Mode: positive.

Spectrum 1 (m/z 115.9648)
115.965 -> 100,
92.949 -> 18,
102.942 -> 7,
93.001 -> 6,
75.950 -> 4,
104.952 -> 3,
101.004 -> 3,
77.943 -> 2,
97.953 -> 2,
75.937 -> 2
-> Reads as inorganic or metal-containing ion. Estimated probability 0.80. Elutes at 13.3 min.

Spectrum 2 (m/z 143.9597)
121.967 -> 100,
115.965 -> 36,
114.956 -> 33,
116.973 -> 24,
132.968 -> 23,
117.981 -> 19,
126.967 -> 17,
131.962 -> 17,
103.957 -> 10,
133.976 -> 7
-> Reads as inorganic or metal-containing ion. Estimated probability 0.80. Elutes at 13.3 min.

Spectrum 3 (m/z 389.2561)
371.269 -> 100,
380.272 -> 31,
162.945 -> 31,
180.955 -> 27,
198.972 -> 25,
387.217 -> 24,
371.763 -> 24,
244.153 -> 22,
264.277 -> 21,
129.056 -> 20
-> Low-mass fragments fit 129.056 C6H9O3+. Elutes at 13.3 min.

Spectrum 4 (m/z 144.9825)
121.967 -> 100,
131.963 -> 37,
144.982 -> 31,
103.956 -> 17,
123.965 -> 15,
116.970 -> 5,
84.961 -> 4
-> Reads as inorganic or metal-containing ion. Estimated probability 0.80. Elutes at 13.3 min.

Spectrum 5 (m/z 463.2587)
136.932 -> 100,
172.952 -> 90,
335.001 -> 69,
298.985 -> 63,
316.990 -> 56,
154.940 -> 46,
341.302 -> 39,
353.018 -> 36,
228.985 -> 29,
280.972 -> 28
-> Not annotated. Elutes at 13.4 min.

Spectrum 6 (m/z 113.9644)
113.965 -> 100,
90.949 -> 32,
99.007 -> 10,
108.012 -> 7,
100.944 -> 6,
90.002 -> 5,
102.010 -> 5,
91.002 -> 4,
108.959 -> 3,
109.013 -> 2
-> Reads as inorganic or metal-containing ion. Estimated probability 0.80. Elutes at 13.4 min.

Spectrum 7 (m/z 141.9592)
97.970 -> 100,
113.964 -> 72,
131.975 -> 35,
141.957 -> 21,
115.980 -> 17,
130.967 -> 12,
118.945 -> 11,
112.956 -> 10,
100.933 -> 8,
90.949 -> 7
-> Reads as inorganic or metal-containing ion. Estimated probability 0.80. Elutes at 13.4 min.

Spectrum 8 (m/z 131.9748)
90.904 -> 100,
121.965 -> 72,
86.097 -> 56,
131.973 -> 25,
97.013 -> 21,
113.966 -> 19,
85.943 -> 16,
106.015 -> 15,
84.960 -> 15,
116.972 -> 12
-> Reads as inorganic or metal-containing ion. Estimated probability 0.80. Elutes at 13.5 min.

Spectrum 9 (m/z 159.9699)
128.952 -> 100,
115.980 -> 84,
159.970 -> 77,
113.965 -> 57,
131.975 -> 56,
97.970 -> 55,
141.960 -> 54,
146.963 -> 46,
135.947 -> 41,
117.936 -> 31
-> Reads as inorganic or metal-containing ion. Estimated probability 0.80. Elutes at 13.5 min.

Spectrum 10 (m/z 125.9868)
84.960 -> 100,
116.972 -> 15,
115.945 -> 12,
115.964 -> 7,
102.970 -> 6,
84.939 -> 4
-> Reads as inorganic or metal-containing ion. Estimated probability 0.80. Elutes at 13.5 min.

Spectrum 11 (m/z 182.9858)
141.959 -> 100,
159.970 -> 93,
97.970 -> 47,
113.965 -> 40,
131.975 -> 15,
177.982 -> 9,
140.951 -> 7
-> Reads as inorganic or metal-containing ion. Estimated probability 0.80. Elutes at 13.5 min.

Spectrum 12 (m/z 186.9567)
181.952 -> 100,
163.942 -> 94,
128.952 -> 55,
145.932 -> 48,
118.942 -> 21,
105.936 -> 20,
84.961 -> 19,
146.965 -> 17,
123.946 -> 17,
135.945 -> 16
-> Reads as inorganic or metal-containing ion. Estimated probability 0.80. Elutes at 13.6 min.

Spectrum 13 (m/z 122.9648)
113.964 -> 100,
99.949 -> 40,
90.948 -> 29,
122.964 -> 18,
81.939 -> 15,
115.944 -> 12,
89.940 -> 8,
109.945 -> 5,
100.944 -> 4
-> Reads as inorganic or metal-containing ion. Estimated probability 0.80. Elutes at 13.6 min.

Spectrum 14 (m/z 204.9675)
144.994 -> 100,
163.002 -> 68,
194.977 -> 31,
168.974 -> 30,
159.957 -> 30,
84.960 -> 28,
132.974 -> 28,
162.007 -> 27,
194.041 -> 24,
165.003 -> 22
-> Reads as inorganic or metal-containing ion. Estimated probability 0.65. Elutes at 13.6 min.

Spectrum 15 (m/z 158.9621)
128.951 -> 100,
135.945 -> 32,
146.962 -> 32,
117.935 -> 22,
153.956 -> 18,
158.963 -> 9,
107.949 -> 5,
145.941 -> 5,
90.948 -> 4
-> Reads as inorganic or metal-containing ion. Estimated probability 0.80. Elutes at 13.7 min.

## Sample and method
Source: Mus musculus
Acquired on: maXis 4G
Study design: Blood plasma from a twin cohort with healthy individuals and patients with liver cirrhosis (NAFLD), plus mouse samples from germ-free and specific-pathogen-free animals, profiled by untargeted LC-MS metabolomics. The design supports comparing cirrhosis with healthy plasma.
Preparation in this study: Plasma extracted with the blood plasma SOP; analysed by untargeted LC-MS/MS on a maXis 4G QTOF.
Sample: group: specific-pathogen-free mouse
Data set: Nobel twin study blood plasma
MassIVE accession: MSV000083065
